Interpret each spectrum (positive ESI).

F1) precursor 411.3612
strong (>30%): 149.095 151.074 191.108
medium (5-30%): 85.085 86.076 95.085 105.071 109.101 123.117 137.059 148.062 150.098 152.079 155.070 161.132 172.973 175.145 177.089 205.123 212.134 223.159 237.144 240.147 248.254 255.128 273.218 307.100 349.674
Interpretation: Ranked ion formulas (unconfirmed): C24H47N2O3+, score 0.13. By mass alone: 161.132 C12H17+, 123.117 C9H15+, 109.101 C8H13+, 105.071 C8H9+, 95.085 C7H11+. RT = 592 s

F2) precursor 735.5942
strong (>30%): 359.296 [C24H39O2+] 360.297
medium (5-30%): 109.102 [C8H13+] 123.117 [C9H15+] 135.116 [C10H15+] 149.132 [C11H17+] 151.111 [C10H15O+] 161.134 163.148 [C12H19+] 177.162 [C13H21+] 181.123 [C11H17O2+] 189.164 [C14H21+] 191.178 [C14H23+] 195.137 [C12H19O2+] 203.180 [C15H23+] 205.157 [C14H21O+] 209.153 [C13H21O2+] 235.168 [C15H23O2+] 245.227 [C18H29+] 249.183 [C16H25O2+] 301.139 302.149 323.273 [C24H35+] 341.285 [C24H37O+] 342.294 357.284 361.303 457.317
Interpretation: Tentatively CC(CCC(=O)OC1CCC2(C)C(CCC3C2CCC2(C)C(C(C)CCC(=O)O)CCC32)C1)C1CCC2C3CCC4CC(O)CCC4(C)C3CCC12C or a related isomer (C48H78O5, [M+H]+). RT = 600 s.
Chance of each structure for C48H78O5 [M+H]+: CC(CCC(=O)OC1CCC2(C)C(CCC3C2CCC2(C)C(C(C)CCC(=O)O)CCC32)C1)C1CCC2C3CCC4CC(O)CCC4(C)C3CCC12C (25%) | CC(CCC(=O)OC(=O)CCC(C)C1CCC2C3CCC4CC(O)CCC4(C)C3CCC12C)C1CCC2C3CCC4CC(O)CCC4(C)C3CCC12C (4%) | other (71%)

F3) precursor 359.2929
strong (>30%): 95.086 [C7H11+] 107.085 [C8H11+] 109.102 [C8H13+] 121.100 [C9H13+] 135.115 [C10H15+] 149.133 [C11H17+] 163.145 195.136 [C12H19O2+] 249.181 359.292 [C24H39O2+ precursor]
medium (5-30%): 119.086 [C9H11+] 123.116 [C9H15+] 133.102 [C10H13+] 137.059 [C8H9O2+] 145.103 147.115 [C11H15+] 149.096 [C10H13O+] 159.113 161.131 [C12H17+] 177.125 177.164 [C13H21+] 181.121 [C11H17O2+] 187.146 [C14H19+] 209.151 [C13H21O2+] 235.168 [C15H23O2+] 263.198 277.215 [C18H29O2+ loss of C6H10] 323.268
Interpretation: Tentatively Lithocholic acid, CC(CCC(=O)O)C1CCC2C3CCC4CC(O)CCC4(C)C3CCC12C or a related isomer (C24H40O3, [M+H-H2O]+). Likely class: Steroids and steroid derivatives. RT = 608 s.
Chance of each structure for C24H40O3 [M+H-H2O]+: Lithocholic acid, CC(CCC(=O)O)C1CCC2C3CCC4CC(O)CCC4(C)C3CCC12C (41%) | CC(CCC(=O)O)C1CCC2C3CCC4CCCC(O)C4(C)C3CCC12C (4%) | CC(CCC1CCC2C3CCC4CC(O)CCC4(C)C3CCC12C)C(=O)O (3%) | other (52%)

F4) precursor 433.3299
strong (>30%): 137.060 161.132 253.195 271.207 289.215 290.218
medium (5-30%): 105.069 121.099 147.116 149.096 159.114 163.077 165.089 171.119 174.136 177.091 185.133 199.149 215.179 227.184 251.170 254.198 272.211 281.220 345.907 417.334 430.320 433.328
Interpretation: The ion is C27H45O4+. RT = 596 s

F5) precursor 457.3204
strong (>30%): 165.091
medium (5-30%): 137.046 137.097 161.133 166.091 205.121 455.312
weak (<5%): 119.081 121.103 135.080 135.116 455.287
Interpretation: By mass alone: 161.133 C12H17+, 137.097 C9H13O+. RT = 607 s

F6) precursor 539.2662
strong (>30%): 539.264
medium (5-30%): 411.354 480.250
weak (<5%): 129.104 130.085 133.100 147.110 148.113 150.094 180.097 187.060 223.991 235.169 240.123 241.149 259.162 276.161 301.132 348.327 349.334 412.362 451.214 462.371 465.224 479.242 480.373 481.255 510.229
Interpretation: Losses from the precursor: C2H4O2 to 479.242. By mass alone: 148.113 C10H14N+. RT = 603 s

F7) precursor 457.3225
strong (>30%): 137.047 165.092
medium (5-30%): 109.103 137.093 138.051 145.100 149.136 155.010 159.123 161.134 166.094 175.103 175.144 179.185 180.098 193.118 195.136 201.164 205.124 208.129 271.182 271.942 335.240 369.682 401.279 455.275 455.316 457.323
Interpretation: By mass alone: 159.123 C6H15N4O+. RT = 605 s

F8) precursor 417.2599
strong (>30%): 137.059 [C8H9O2+] 177.089 [C9H14NaO2+] 417.261 [C23H38NaO5+ precursor]
medium (5-30%): 105.069 [C8H9+] 109.101 [C8H13+] 123.042 [C5H8NaO2+] 123.082 135.120 147.114 149.096 [C10H13O+] 149.129 159.120 161.133 165.090 [C10H13O2+] 171.113 191.106 [C12H15O2+] 195.137 [C12H19O2+] 215.143 [C15H19O+] 215.175 235.204 284.242 313.200 313.225 315.223 357.239 [C21H34NaO3+ loss of C2H4O2] 359.249 399.326 415.240
Interpretation: Tentative composition C23H38NaO5+. This ion alone may not settle the call. RT = 592 s

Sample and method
The study covers: Homo sapiens, Rattus norvegicus
Mass spectrometer: maXis
Preparation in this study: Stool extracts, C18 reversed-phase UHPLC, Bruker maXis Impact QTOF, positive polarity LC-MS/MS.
Material: stool
Method: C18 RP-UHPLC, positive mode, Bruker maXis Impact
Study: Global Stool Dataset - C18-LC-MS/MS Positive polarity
Keywords: Stool
